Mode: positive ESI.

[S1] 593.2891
593.290 ... 100 "C25H42N6NaO9+ precursor"
576.264 ... 27 "C25H39N5NaO9+ loss of NH3"
504.280 ... 22
464.247 ... 9 "C20H35N5NaO6+"
375.237 ... 20
351.207 ... 19 "C22H27N2O2+"
350.205 ... 19
334.139 ... 34 "C16H20N3O5+"
129.102 ... 14 "C6H13N2O+"
116.071 ... 9 "C5H10NO2+"
-> C25H42N6NaO9+; most likely C25H42N6O9 as [M+Na]+. No structure assigned. A better scan would help confirm this. It comes off at 108 s.

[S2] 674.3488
674.349 ... 100 "C30H49N7NaO9+ precursor"
657.322 ... 27 "C30H46N6NaO9+ loss of NH3"
656.338 ... 27 "C30H47N7NaO8+ loss of H2O"
612.350 ... 18 "C29H47N7NaO6+ loss of CH2O3"
573.301 ... 14
556.274 ... 8
555.290 ... 9 "C26H40N6NaO6+"
361.184 ... 4
343.174 ... 4
333.190 ... 17
-> Tentative composition C30H49N7NaO9+. It comes off at 109 s.

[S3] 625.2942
625.296 ... 100 "C29H42N6NaO8+ precursor"
608.268 ... 7 "C29H39N5NaO8+ loss of NH3"
580.274 ... 18 "C28H39N5NaO7+ loss of CH3NO"
497.236 ... 19
400.183 ... 9
354.179 ... 7 "C18H25N3NaO3+"
266.111 ... 2 "C10H17N3NaO4+"
217.119 ... 8
110.071 ... 4 "C5H8N3+"
86.097 ... 4 "C5H12N+"
-> C29H42N6NaO8+; most likely C29H42N6O8 as [M+Na]+. No structure assigned. A better scan would help confirm this. It comes off at 110 s.
Structure candidates for C29H42N6O8 [M+Na]+, most likely first: CC(C)C(N)C(=O)N1CCCC1C(=O)NC(Cc1ccc(O)cc1)C(=O)N1CCCC1C(=O)NC(CCC(N)=O)C(=O)O 14%; none of these 86%

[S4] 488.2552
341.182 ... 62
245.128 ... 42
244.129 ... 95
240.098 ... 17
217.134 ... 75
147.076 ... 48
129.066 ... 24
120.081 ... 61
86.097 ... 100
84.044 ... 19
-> Fragments with one fitting formula: 147.076 C5H11N2O3+, 129.066 C5H9N2O2+, 120.081 C8H10N+, 86.097 C5H12N+, 84.044 C4H6NO+. Possible markers: 120.081 (phenylalanine immonium), 86.097 (leucine or isoleucine immonium), 84.044 (glutamate or glutamine fragment). It comes off at 110 s.

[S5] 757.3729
757.376 ... 33 "C32H53N8O13+ precursor"
524.271 ... 23
411.188 ... 26
340.187 ... 11
324.155 ... 18 "C15H22N3O5+"
227.103 ... 41 "C10H15N2O4+"
199.107 ... 21 "C9H15N2O3+"
195.113 ... 11 "C10H15N2O2+"
185.092 ... 40 "C8H13N2O3+"
157.097 ... 100 "C7H13N2O2+"
-> C32H53N8O13+; most likely C32H52N8O13 as [M+H]+. No structure assigned. It comes off at 111 s.

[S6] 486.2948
486.295 ... 100 "C22H40N5O7+ precursor"
387.224 ... 58 "C17H31N4O6+ loss of C5H9NO"
243.134 ... 30 "C11H19N2O4+"
226.118 ... 32 "C10H16N3O3+"
211.144 ... 52 "C11H19N2O2+"
197.128 ... 99 "C10H17N2O2+"
183.149 ... 94 "C10H19N2O+"
169.134 ... 81 "C9H17N2O+"
86.096 ... 63 "C5H12N+"
84.045 ... 56 "C4H6NO+"
-> C22H40N5O7+; most likely C22H39N5O7 as [M+H]+. No structure assigned. It comes off at 112 s.

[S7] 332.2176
314.207 ... 5 "C15H28N3O4+ loss of H2O"
219.134 ... 51 "C9H19N2O4+"
215.139 ... 48 "C10H19N2O3+"
201.123 ... 8 "C9H17N2O3+"
187.144 ... 53 "C9H19N2O2+"
173.128 ... 11 "C8H17N2O2+"
152.107 ... 6 "C9H14NO+"
142.123 ... 28 "C8H16NO+"
118.086 ... 10 "C5H12NO2+"
86.096 ... 100 "C5H12N+"
-> [M+H]+ of C15H29N3O5; a weak lead is Ile-Thr-Val, CCC(C)C(N)C(=O)NC(C(=O)NC(C(=O)O)C(C)C)C(C)O or something close to it. Likely class: Polypeptides. It comes off at 112 s.
Structure candidates for C15H29N3O5 [M+H]+, most likely first: Ile-Thr-Val, CCC(C)C(N)C(=O)NC(C(=O)NC(C(=O)O)C(C)C)C(C)O 41%; Leu-Thr-Val, CC(C)CC(N)C(=O)NC(C(=O)NC(C(=O)O)C(C)C)C(C)O 7%; none of these 52%

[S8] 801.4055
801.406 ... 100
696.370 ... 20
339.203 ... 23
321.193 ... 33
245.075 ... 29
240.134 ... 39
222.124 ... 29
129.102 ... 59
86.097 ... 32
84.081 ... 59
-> Fragments with one fitting formula: 129.102 C6H13N2O+, 86.097 C5H12N+, 84.081 C5H10N+. Possible markers: 86.097 (leucine or isoleucine immonium), 84.081 (lysine or pipecolate immonium). It comes off at 113 s.

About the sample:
Listed for the study as a whole: Pseudomonas, Bacillus
Instrument: Q Exactive
Time: 24 h
Medium: LB agar
Title: Pseud Bac timecourse 2
Repository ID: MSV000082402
